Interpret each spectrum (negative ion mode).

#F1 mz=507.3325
59.0139	999	C2H3O2-
71.0137	13
89.0244	10
101.0244	13
272.1056	11
301.1802	16
309.2079	10
327.1592	27
344.1623	91
345.1710	837
507.3353	208	C29H47O7- precursor
ID: Ion formula probably C29H47O7-. CE 27.5.

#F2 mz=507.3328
59.0139	999	C2H3O2-
98.1314	10
122.0374	22
137.0243	63	C7H5O3-
139.0400	86	C7H7O3-
149.0237	11
165.0196	130	C8H5O4-
177.0196	11
179.0343	12
180.2231	11
343.1664	11
345.1712	219
463.2136	65
507.3302	101	C29H47O7- precursor
ID: Ion formula probably C29H47O7-. CE 27.5.

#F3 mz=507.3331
59.0138	856	C2H3O2-
71.0138	174	C3H3O2-
73.0294	58	C3H5O2-
85.0294	136	C4H5O2-
89.0244	129	C3H5O3-
99.0088	20
101.0245	129	C4H5O3-
111.0816	249	C7H11O-
113.0243	107	C5H5O3-
113.0609	22
123.0452	19
143.1076	18
145.0293	48	C9H5O2-
155.1081	19
161.0458	63	C6H9O5-
165.0921	122	C10H13O2-
181.0869	40	C10H13O3-
187.1341	155	C10H19O3-
193.0865	72	C11H13O3-
283.1703	25
301.1808	49	C19H25O3-
315.1597	49
319.1911	43	C19H27O4-
327.1597	371
345.1709	999
447.2229	323
447.3119	361	C27H43O5- (C2H4O2 lost)
507.3306	407	C29H47O7- precursor
ID: Ion formula probably C29H47O7-. CE 27.5.

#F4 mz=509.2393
59.0139	999	C2H3O2-
71.0138	66	C3H3O2-
83.0504	21
85.0297	25
97.0294	30
109.0662	19
121.0660	57	C8H9O-
123.0815	111	C8H11O-
137.0611	289	C8H9O2-
147.0819	25
165.0919	142	C10H13O2-
175.1121	26
191.1080	24
217.1236	37
221.1183	126	C13H17O3-
233.1544	19
275.1649	23
291.1600	24
299.1649	89	C19H23O3-
317.1741	112
329.1767	18
341.1750	34
347.1877	22
359.1866	77	C21H27O5-
389.1974	121	C22H29O6-
407.2088	33
449.2171	37
509.2372	216	C26H37O10- precursor
ID: C26H37O10-; most likely C26H38O10 as [M-H]-. No structure assigned. CE 27.5.

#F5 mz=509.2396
59.0138	999	C2H3O2-
59.0782	35
71.0502	551	C4H7O-
94.0762	41
97.0296	59	C5H5O2-
99.9520	35
137.0608	86	C8H9O2-
156.1698	36
165.0922	137	C10H13O2-
186.0575	39
221.1182	73	C13H17O3-
348.1316	42
393.1894	86
403.0813	46
405.2307	59
449.2181	54	C24H33O8- (C2H4O2 lost)
509.2446	321	C26H37O10- precursor
ID: Ion formula probably C26H37O10-. CE 27.5.

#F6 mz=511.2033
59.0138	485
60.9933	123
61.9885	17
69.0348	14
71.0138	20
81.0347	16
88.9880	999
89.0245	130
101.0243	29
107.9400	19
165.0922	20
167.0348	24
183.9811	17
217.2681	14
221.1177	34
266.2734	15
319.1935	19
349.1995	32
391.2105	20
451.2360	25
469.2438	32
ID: Low-mass fragments fit 89.0245 C3H5O3-, 59.0138 C2H3O2-. CE 27.5.

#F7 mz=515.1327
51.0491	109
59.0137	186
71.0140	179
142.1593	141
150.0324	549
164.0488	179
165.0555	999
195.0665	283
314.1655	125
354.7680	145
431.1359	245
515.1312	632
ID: Low-mass fragments fit 71.0140 C3H3O2-, 59.0137 C2H3O2-. CE 27.5.

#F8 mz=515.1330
59.0138	261	C2H3O2-
61.9883	66
71.0138	138	C3H3O2-
71.9898	37
73.0296	74	C3H5O2-
85.0295	54	C4H5O2-
89.0245	52	C3H5O3-
101.0244	140	C4H5O3-
113.0246	51	C5H5O3-
121.0289	78	C7H5O2-
122.0372	70
123.0452	474	C7H7O2-
125.0608	147	C7H9O2-
135.0452	51	C8H7O2-
137.0240	52	C7H5O3-
139.0400	130	C7H7O3-
143.0713	239	C7H11O3-
151.0402	263	C8H7O3-
153.0556	999	C8H9O3-
155.1083	66	C9H15O2-
165.0190	50	C8H5O4-
165.0557	158	C9H9O3-
167.0714	178	C9H11O3-
179.0351	160	C9H7O4-
181.0870	130	C10H13O3-
317.1028	854	C17H17O6-
479.1540	365
515.1337	88	C23H28ClO11- precursor
ID: Ion formula probably C23H28ClO11-. CE 27.5.

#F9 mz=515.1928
59.0137	84	C2H3O2-
71.0135	57	C3H3O2-
89.0241	28	C3H5O3-
97.0294	28	C5H5O2-
109.0295	145	C6H5O2-
123.0449	98	C7H7O2-
125.0244	182	C6H5O3-
137.0243	171	C7H5O3-
139.0397	59	C7H7O3-
149.0244	24	C8H5O3-
151.0393	62	C8H7O3-
151.0763	26	C9H11O2-
161.0238	29	C9H5O3-
161.0603	70	C10H9O2-
165.0188	85	C8H5O4-
167.0343	57	C8H7O4-
179.0352	106	C9H7O4-
185.0607	74	C12H9O2-
187.0397	62	C11H7O3-
202.0630	24
203.0717	166	C12H11O3-
205.0508	180	C11H9O4-
221.0819	25	C12H13O4-
223.1334	32	C13H19O3-
245.0821	327	C14H13O4-
247.0601	33
289.0715	393	C15H13O6-
515.1910	999	C27H31O10- precursor
ID: C27H31O10-; most likely C27H32O10 as [M-H]-. No structure assigned. CE 27.5.

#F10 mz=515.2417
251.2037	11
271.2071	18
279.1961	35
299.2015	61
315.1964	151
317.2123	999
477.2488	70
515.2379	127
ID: Tentative formulas, best first: C25H40O9P-, score 0.85. Top candidate: [M-H]- of C25H41O9P. If C25H40O9P-: fragment formulas: 317.2123 C20H29O3-, 315.1964 C20H27O3-, 299.2015 C20H27O2-. CE 27.5.

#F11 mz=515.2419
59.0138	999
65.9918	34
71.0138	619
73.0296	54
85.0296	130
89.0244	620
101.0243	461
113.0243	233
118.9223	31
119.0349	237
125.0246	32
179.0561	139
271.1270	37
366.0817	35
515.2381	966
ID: Tentative formulas, best first: C25H40O9P-, score 0.86. Top candidate: [M-H]- of C25H41O9P. If C25H40O9P-: peaks explained: 179.0561 C6H11O6-, 119.0349 C4H7O4-, 113.0243 C5H5O3-, 101.0243 C4H5O3-, 89.0244 C3H5O3-, 85.0296 C4H5O2-, 73.0296 C3H5O2-, 71.0138 C3H3O2-, 59.0138 C2H3O2-. CE 27.5.

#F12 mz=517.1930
59.0139	602	C2H3O2-
71.0138	569	C3H3O2-
73.0297	36
75.0088	31
78.9588	44
85.0295	69	C4H5O2-
89.0244	734	C3H5O3-
96.9601	57
96.9696	60
97.0293	39
99.0086	72	C4H3O3-
101.0243	190	C4H5O3-
113.0245	59	C5H5O3-
115.0404	64	C5H7O3-
125.0244	213	C6H5O3-
143.0344	44	C6H7O4-
148.0529	191	C9H8O2-•
149.0452	41	C5H9O5-
163.0765	266	C10H11O2-
167.0712	611	C9H11O3-
233.0661	114	C9H13O7-
265.9305	35
292.1648	36
293.0883	999	C11H17O9-
346.4153	41
457.1690	149
479.1920	342
481.1994	42
ID: C23H33O13-; most likely C22H32O11 as [M+HCOO]-. No structure assigned. CE 27.5.

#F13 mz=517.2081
121.0295	999	C7H5O2-
123.0450	18
158.0782	13
176.7834	19
242.7630	15
291.1223	23
395.1710	19
ID: C27H33O10-; most likely C27H34O10 as [M-H]-. No structure assigned. CE 27.5.

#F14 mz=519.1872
83.0139	538	C4H3O2-
121.0297	59	C7H5O2-
122.0375	76
123.0450	55	C7H7O2-
136.0534	51
137.0609	175	C8H9O2-
147.0452	46	C9H7O2-
161.0611	12
162.0688	24
209.0823	42	C11H13O4-
221.0824	78	C12H13O4-
298.1229	12
313.1442	31
342.1109	121	C19H18O6-•
357.1347	999	C20H21O6-
519.1855	36	C26H31O11- precursor
ID: [M-H]- of C26H32O11; a weak lead is Styraxlignolide c, COc1ccc(CC2C(=O)OCC2Cc2ccc(OC3OC(CO)C(O)C(O)C3O)c(OC)c2)cc1O or something close to it. Likely class: Lignan glycosides. CE 27.5.

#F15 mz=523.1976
59.0138	848	C2H3O2-
71.0138	12
101.0238	10
121.0295	999	C7H5O2-
123.0448	12
231.1035	12
313.1436	37
315.1587	18
323.1242	11
328.1679	14
329.1751	16
331.1905	66
341.1392	50	C20H21O5-
343.1562	14
344.1637	83
359.1516	11
463.1775	50	C27H27O7- (C2H4O2 lost)
479.2415	40
505.2203	17
ID: Ion formula probably C29H31O9-. CE 27.5.

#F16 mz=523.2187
59.0138	267	C2H3O2-
63.8880	12
71.0138	134	C3H3O2-
73.0295	53	C3H5O2-
83.0139	29	C4H3O2-
85.0294	81	C4H5O2-
89.0244	79	C3H5O3-
99.0088	18
101.0243	96	C4H5O3-
108.0219	13
113.0244	57	C5H5O3-
119.0344	23	C4H7O4-
121.0292	29	C7H5O2-
122.0372	87	C7H6O2-•
137.0245	15
165.0556	243	C9H9O3-
179.0715	72	C10H11O3-
197.0818	15
298.1207	15
313.1447	29	C19H21O4-
315.1246	14
328.1308	25
331.1558	17
343.1541	70
346.1430	145	C19H22O6-•
361.1661	540	C20H25O6-
407.7647	13
523.2186	999	C26H35O11- precursor
ID: [M-H]- of C26H36O11; a weak lead is Secoisolariciresinol monoglucoside, COc1cc(CC(CO)C(COC2OC(CO)C(O)C(O)C2O)Cc2ccc(O)c(OC)c2)ccc1O or something close to it. Likely class: Lignan glycosides. CE 27.5.
Ranked candidates for C26H36O11 [M-H]-: Secoisolariciresinol monoglucoside, COc1cc(CC(CO)C(COC2OC(CO)C(O)C(O)C2O)Cc2ccc(O)c(OC)c2)ccc1O: 56% | not listed: 44%

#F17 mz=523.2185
59.0139	153	C2H3O2-
61.9215	8
71.0138	96	C3H3O2-
71.9567	9
73.0294	40	C3H5O2-
76.9842	8
83.0140	11
85.0294	45	C4H5O2-
89.0244	80	C3H5O3-
101.0244	110	C4H5O3-
109.0293	15
113.0243	38	C5H5O3-
121.0299	14
122.0371	87	C7H6O2-•
123.0455	10
136.0528	17
155.1070	18
165.0553	197	C9H9O3-
179.0715	16
298.1212	19
313.1458	18
328.1322	12
343.1547	12
346.1425	119	C19H22O6-•
347.1515	9
349.7931	11
361.1659	492	C20H25O6-
523.2183	999	C26H35O11- precursor
ID: [M-H]- of C26H36O11; a weak lead is Secoisolariciresinol monoglucoside, COc1cc(CC(CO)C(COC2OC(CO)C(O)C(O)C2O)Cc2ccc(O)c(OC)c2)ccc1O or something close to it. Likely class: Lignan glycosides. CE 27.5.
Ranked candidates for C26H36O11 [M-H]-: Secoisolariciresinol monoglucoside, COc1cc(CC(CO)C(COC2OC(CO)C(O)C(O)C2O)Cc2ccc(O)c(OC)c2)ccc1O: 56% | not listed: 44%

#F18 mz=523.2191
59.0138	33
71.0137	13
85.0297	12
89.0246	15
109.0295	23
121.0295	48	C7H5O2-
122.0374	101	C7H6O2-•
134.0373	11
135.0453	42	C8H7O2-
136.0529	12
155.1077	14
165.0557	273	C9H9O3-
179.0717	85	C10H11O3-
199.0973	10
313.1453	12
315.1243	36
346.1422	136	C19H22O6-•
361.1660	999	C20H25O6-
523.2133	81	C26H35O11- precursor
ID: [M-H]- of C26H36O11; a weak lead is Secoisolariciresinol monoglucoside, COc1cc(CC(CO)C(COC2OC(CO)C(O)C(O)C2O)Cc2ccc(O)c(OC)c2)ccc1O or something close to it. Likely class: Lignan glycosides. CE 27.5.
Ranked candidates for C26H36O11 [M-H]-: Secoisolariciresinol monoglucoside, COc1cc(CC(CO)C(COC2OC(CO)C(O)C(O)C2O)Cc2ccc(O)c(OC)c2)ccc1O: 54% | not listed: 46%

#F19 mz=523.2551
50.4865	27
51.7900	26
52.3110	28
53.7840	26
55.7396	24
59.0139	999	C2H3O2-
65.2816	36
72.4452	24
98.1506	25
104.8032	31
162.9862	28
210.4014	29
416.7585	31
ID: Ion formula probably C27H39O10-. CE 27.5.
Ranked candidates for C25H36O8 [M+CH3COO]-: Chagreslactone, COC12CC3C(C(C)C1=CC(=O)O2)C(O)C(OC(C)=O)C1C(C)(COC(C)=O)CCCC31C: 15% | not listed: 85%

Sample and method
Source given for the study: Taxus wallichiana var. chinensis
Instrument: Q Exactive
Study: Reference metabolome of Taxus wallichiana var. chinensis, several tissues, redundant spectra removed
